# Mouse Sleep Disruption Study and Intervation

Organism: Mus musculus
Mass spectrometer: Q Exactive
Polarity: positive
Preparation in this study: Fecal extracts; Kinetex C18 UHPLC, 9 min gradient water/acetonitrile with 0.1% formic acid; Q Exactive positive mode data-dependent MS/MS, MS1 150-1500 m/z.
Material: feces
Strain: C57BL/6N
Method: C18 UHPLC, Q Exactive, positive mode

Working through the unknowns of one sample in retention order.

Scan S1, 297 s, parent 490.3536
81.070(13) (C6H9+);95.086(21) (C7H11+);107.086(14) (C8H11+);109.101(14) (C8H13+);121.101(19) (C9H13+);135.117(16) (C10H15+);149.133(21) (C11H17+);177.164(100) (C13H21+);178.168(13);189.163(12) (C14H21+);203.179(11) (C15H23+);297.167(24);357.279(55) (C24H37O2+);455.316(26) (C29H43O4+ loss of H2O + NH3).
Annotation: Likely formula C29H44O5 ([M+NH4]+, ion C29H48NO5+). Estimated probability 0.86.

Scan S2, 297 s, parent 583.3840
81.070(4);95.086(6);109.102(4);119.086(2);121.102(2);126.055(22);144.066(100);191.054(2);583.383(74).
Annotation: Fragments with one fitting formula: 144.066 C6H10NO3+, 95.086 C7H11+.

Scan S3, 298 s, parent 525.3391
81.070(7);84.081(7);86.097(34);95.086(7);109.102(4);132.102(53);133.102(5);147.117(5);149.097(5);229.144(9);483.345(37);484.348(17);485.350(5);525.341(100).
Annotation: Fragments with one fitting formula: 149.097 C10H13O+, 147.117 C11H15+, 133.102 C10H13+, 109.102 C8H13+, 95.086 C7H11+, 86.097 C5H12N+, 84.081 C5H10N+, 81.070 C6H9+.

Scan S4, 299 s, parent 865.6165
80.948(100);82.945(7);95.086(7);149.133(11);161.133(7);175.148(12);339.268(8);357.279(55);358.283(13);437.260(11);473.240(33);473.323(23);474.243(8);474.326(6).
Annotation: Fragments with one fitting formula: 161.133 C12H17+, 149.133 C11H17+, 95.086 C7H11+.

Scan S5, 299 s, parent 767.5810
81.070(7) (C6H9+);95.086(6) (C7H11+);135.117(7) (C10H15+);149.133(6) (C11H17+);161.132(5) (C12H17+);175.148(5) (C13H19+);195.138(7) (C12H19O2+);215.180(9) (C16H23+);221.154(6) (C14H21O2+);243.211(6) (C18H27+);321.258(6) (C24H33+);339.268(15) (C24H35O+);357.279(100) (C24H37O2+);358.283(25).
Annotation: Tentatively CC(CCC(=O)OC1CCC2(C)C(CCC3C2CC(O)C2(C)C(C(C)CCC(=O)O)CCC32)C1)C1CCC2C3CCC4CC(O)CCC4(C)C3CC(O)C12C or a related isomer (C48H78O7, [M+H]+). Likely class: Steroids and steroid derivatives. Estimated probability 0.51.

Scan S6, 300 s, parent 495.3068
81.070(25) (C6H9+);95.086(28) (C7H11+);103.050(14);107.086(24) (C8H11+);109.101(18) (C8H13+);121.101(15) (C9H13+);135.117(15) (C10H15+);147.117(18) (C11H15+);159.117(20) (C12H15+);161.133(22) (C12H17+);357.280(31);425.341(46);443.352(84);495.308(100) (C24H48O8P+ (precursor)).
Annotation: Ion formula C24H48O8P+; adduct and structure open. Likely class: Glycerophospholipids. A better scan would help confirm this. Estimated probability 0.95.

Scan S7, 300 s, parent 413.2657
81.070(3) (C6H9+);95.086(2) (C7H11+);107.086(2) (C8H11+);121.101(2) (C9H13+);135.117(2) (C10H15+);145.101(2) (C11H13+);147.117(2) (C11H15+);159.117(2) (C12H15+);161.133(2) (C12H17+);337.252(4);355.264(14) (C24H35O2+ loss of H3NaO2);373.274(4);395.293(2);413.267(100) (C24H38NaO4+ (precursor)).
Annotation: Likely formula C24H38O4 ([M+Na]+, ion C24H38NaO4+). Estimated probability 0.98.
Ranked candidates for C24H38O4 [M+Na]+: Apocholic acid, CC(CCC(=O)O)C1CCC2=C3CCC4CC(O)CCC4(C)C3CC(O)C21C, p=0.21 | 3a,7k-chenodeoxy-cholic-acid, CC(CCC(=O)O)C1CCC2C3C(=O)CC4CC(O)CCC4(C)C3CCC12C, p=0.19 | 6beta-Hydroxy-3-oxo-5beta-cholan-24-oic Acid, CC(CCC(=O)O)C1CCC2C3CC(O)C4CC(=O)CCC4(C)C3CCC12C, p=0.06 | 3beta-Hydroxy-11-oxo-5beta-cholan-24-oic Acid, CC(CCC(=O)O)C1CCC2C3CCC4CC(O)CCC4(C)C3C(=O)CC12C, p=0.06 | none of these, p=0.48

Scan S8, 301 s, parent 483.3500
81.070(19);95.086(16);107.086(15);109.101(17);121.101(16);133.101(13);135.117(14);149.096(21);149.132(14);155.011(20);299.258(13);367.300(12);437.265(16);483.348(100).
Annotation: Fragments with one fitting formula: 149.132 C11H17+, 135.117 C10H15+, 133.101 C10H13+, 121.101 C9H13+, 109.101 C8H13+, 107.086 C8H11+, 95.086 C7H11+, 81.070 C6H9+.

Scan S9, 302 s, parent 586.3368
62.061(14) (C2H8NO+);81.070(11) (C6H9+);86.060(9) (C4H8NO+);93.070(8) (C7H9+);95.086(11) (C7H11+);98.984(11) (H4O4P+);109.101(8) (C8H13+);207.006(11) (C6H8O6P+);252.269(100) (C17H34N+);253.272(16);270.278(16) (C17H36NO+);286.069(37) (C8H17NO8P+);350.245(12) (C17H37NO4P+);494.287(28) (C23H45NO8P+ loss of C3H8O3).
Annotation: Tentative composition C26H53NO11P+. A better scan would help confirm this. Estimated probability 0.59.

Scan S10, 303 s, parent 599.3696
58.066(12) (C3H8N+);81.070(3);95.086(2);109.101(2);140.068(6);146.060(48) (C9H8NO+);147.064(4);158.081(6) (C7H12NO3+);174.055(36) (C10H8NO2+);175.059(4);192.066(100) (C10H10NO3+);193.069(8);355.264(28) (C24H35O2+);356.267(7).
Annotation: Tentative composition C34H51N2O7+. Estimated probability 0.56.
Ranked candidates for C34H47NO7 [M+NH4]+: CC(CCC(=O)O)C1CCC2C3C(O)CC4CC(OC(=O)CC5C(=O)Nc6ccccc65)CCC4(C)C3CC(O)C12C (in silico), p=0.17 | none of these, p=0.83

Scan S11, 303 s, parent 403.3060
67.055(31) (C5H7+);69.070(29) (C5H9+);71.050(37) (C4H7O+);81.070(58) (C6H9+);95.086(73) (C7H11+);109.102(46) (C8H13+);121.101(31) (C9H13+);123.117(32) (C9H15+);133.102(24) (C10H13+);261.221(24);279.232(100);283.262(23) (C18H35O2+);297.242(57) (C18H33O3+);361.234(35).
Annotation: Likely formula C22H42O6 ([M+H]+, ion C22H43O6+). Estimated probability 0.80.

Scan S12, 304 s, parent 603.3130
81.034(26) (C5H5O+);81.070(18) (C6H9+);97.101(17) (C7H13+);98.984(100) (H4O4P+);109.029(88) (C6H5O2+);127.039(33) (C6H7O3+);140.068(26);155.011(66) (C3H8O5P+);173.021(33) (C3H10O6P+);207.006(98) (C6H8O6P+);214.048(22) (C9H10O6+•);243.027(24) (C6H12O8P+);281.041(38) (C9H14O8P+);317.063(37) (C9H18O10P+).
Annotation: Tentative composition C26H52O13P+. Estimated probability 0.54.

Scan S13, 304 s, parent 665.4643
58.066(5);81.070(5) (C6H9+);121.101(5) (C9H13+);140.068(6);204.998(4) (C6H5O8+);293.208(5) (C16H30NaO3+);297.242(5);313.756(4);335.219(8) (C18H32NaO4+);351.213(7);353.229(36);387.992(4);528.015(5);665.460(100) (C36H66NaO9+ (precursor)).
Annotation: Tentative composition C36H66NaO9+. A better scan would help confirm this. Estimated probability 0.52.

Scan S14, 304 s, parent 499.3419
59.050(7) (C3H7O+);81.070(7) (C6H9+);87.045(11) (C4H7O2+);93.070(4) (C7H9+);95.086(11) (C7H11+);109.101(5) (C8H13+);119.085(5) (C9H11+);121.101(6) (C9H13+);140.068(5);159.118(5) (C12H15+);175.148(7) (C13H19+);189.164(6) (C14H21+);199.169(5) (C12H23O2+);499.344(100) (C31H47O5+ (precursor)).
Annotation: Tentative composition C31H47O5+. A better scan would help confirm this. Estimated probability 0.77.

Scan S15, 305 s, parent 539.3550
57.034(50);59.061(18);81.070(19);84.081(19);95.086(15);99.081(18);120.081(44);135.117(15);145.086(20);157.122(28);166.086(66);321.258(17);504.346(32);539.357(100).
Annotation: Fragments with one fitting formula: 135.117 C10H15+, 120.081 C8H10N+, 95.086 C7H11+, 84.081 C5H10N+, 81.070 C6H9+, 59.061 C2H7N2+, 57.034 C3H5O+.

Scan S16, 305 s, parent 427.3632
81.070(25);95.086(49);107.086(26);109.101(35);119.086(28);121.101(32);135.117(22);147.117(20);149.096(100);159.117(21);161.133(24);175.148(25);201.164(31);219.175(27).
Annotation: Candidate ion formulas, none certain: C23H47N4O3+, score 0.71. The first would be C23H46N4O3 as [M+H]+. If C23H47N4O3+: assigned ions: 219.175 C15H23O+, 201.164 C15H21+, 175.148 C13H19+, 161.133 C12H17+, 159.117 C12H15+, 149.096 C10H13O+, 147.117 C11H15+, 135.117 C10H15+, 121.101 C9H13+, 119.086 C9H11+, 109.101 C8H13+, 107.086 C8H11+, 95.086 C7H11+, 81.070 C6H9+. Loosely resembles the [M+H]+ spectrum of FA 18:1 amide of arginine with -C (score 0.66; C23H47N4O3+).

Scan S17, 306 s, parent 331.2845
69.070(59) (C5H9+);81.070(54) (C6H9+);83.086(64) (C6H11+);91.054(35) (C7H7+);95.086(49) (C7H11+);97.101(61) (C7H13+);109.101(40) (C8H13+);111.117(27) (C8H15+);121.101(37) (C9H13+);135.117(33) (C10H15+);149.060(100);149.133(30) (C11H17+);245.227(37) (C18H29+ loss of CH10O4);263.237(47) (C18H31O+ loss of CH8O3).
Annotation: Likely formula C19H38O4 ([M+H]+, ion C19H39O4+). Likely class: Fatty Acyls. Estimated probability 0.99.
Ranked candidates for C19H38O4 [M+H]+: methyl 9,18-dihydroxyoctadecanoate, COC(=O)CCCCCCCC(O)CCCCCCCCCO, p=0.14 | methyl 10,18-dihydroxyoctadecanoate, COC(=O)CCCCCCCCC(O)CCCCCCCCO, p=0.13 | methyl 9,10-dihydroxyoctadecanoate, CCCCCCCCC(O)C(O)CCCCCCCC(=O)OC, p=0.04 | none of these, p=0.69

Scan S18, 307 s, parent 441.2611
57.034(6) (C3H5O+);57.070(6) (C4H9+);69.070(8) (C5H9+);71.086(5) (C5H11+);81.070(5) (C6H9+);83.086(9) (C6H11+);89.060(5) (C4H9O2+);95.086(7) (C7H11+);97.101(8) (C7H13+);98.984(42) (H4O4P+);109.101(5) (C8H13+);155.011(100) (C3H8O5P+);173.021(14) (C3H10O6P+);229.047(13) (C6H14O7P+).
Annotation: Tentatively the lipid LPG O-14:1 (C20H41O8P, [M+H]+). Estimated probability 0.62.

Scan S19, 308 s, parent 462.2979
81.070(62) (C6H9+);95.086(80) (C7H11+);107.086(45) (C8H11+);109.101(49) (C8H13+);121.101(53) (C9H13+);149.096(75) (C10H13O+);159.117(42) (C12H15+);175.148(44) (C13H19+);177.164(78) (C13H21+);189.164(46) (C14H21+);290.284(72) (C20H36N+);308.294(100) (C20H38NO+);444.288(44) (C23H43NO5P+ loss of H2O);462.298(49) (C23H45NO6P+ (precursor)).
Annotation: Probably LPE O-18:3, C23H44NO6P, as [M+H]+. A better scan would help confirm this. Estimated probability 0.79.

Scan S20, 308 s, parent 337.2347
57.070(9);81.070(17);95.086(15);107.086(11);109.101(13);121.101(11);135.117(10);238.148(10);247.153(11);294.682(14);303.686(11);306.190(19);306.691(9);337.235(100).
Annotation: Fragments with one fitting formula: 135.117 C10H15+, 121.101 C9H13+, 109.101 C8H13+, 107.086 C8H11+, 95.086 C7H11+, 81.070 C6H9+, 57.070 C4H9+.

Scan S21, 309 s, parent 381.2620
81.070(9) (C6H9+);95.086(13) (C7H11+);107.086(7) (C8H11+);109.101(7) (C8H13+);121.102(7) (C9H13+);147.117(6) (C11H15+);149.133(19) (C11H17+);159.117(6) (C12H15+);161.133(13) (C12H17+);163.148(6) (C12H19+);175.148(8) (C13H19+);321.240(8);363.304(8);381.262(100) (C22H37O5+ (precursor)).
Annotation: Tentative composition C22H37O5+. A better scan would help confirm this. Estimated probability 0.58.
Ranked candidates for C22H36O5 [M+H]+: CC(=O)OC1C(O)C(C)=C(CCC(C)CC(=O)O)C2(C)CCCC(C)(C)C12, p=0.24 | none of these, p=0.76

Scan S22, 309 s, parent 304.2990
58.066(17) (C3H8N+);91.054(50) (C7H7+);92.058(3);212.237(26) (C14H30N+ loss of C7H8);213.241(4);304.299(100) (C21H38N+ (precursor)).
Annotation: [M]+ of C21H38N; probably Benzododecinium, CCCCCCCCCCCC[N+](C)(C)Cc1ccccc1 or a near isomer. Likely class: Benzene and substituted derivatives. Estimated probability 0.83.
Ranked candidates for C21H38N [M]+: Benzododecinium, CCCCCCCCCCCC[N+](C)(C)Cc1ccccc1, p=0.83 | none of these, p=0.17

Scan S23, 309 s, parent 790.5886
57.034(9) (C3H5O+);59.050(100) (C3H7O+);60.053(2);99.081(2);115.075(5) (C6H11O2+);117.091(37) (C6H13O2+);175.133(14) (C9H19O3+);233.175(4) (C12H25O4+);447.347(3).
Annotation: Likely CC(O)COC(C)COC(C)COC(C)COC(C)COC(C)COC(C)COC(C)COC(C)COC(C)COC(C)COC(C)COC(C)CO (C39H80O14, [M+NH4]+). Estimated probability 0.77.
Ranked candidates for C39H80O14 [M+NH4]+: CC(O)COC(C)COC(C)COC(C)COC(C)COC(C)COC(C)COC(C)COC(C)COC(C)COC(C)COC(C)COC(C)CO, p=0.77 | none of these, p=0.23
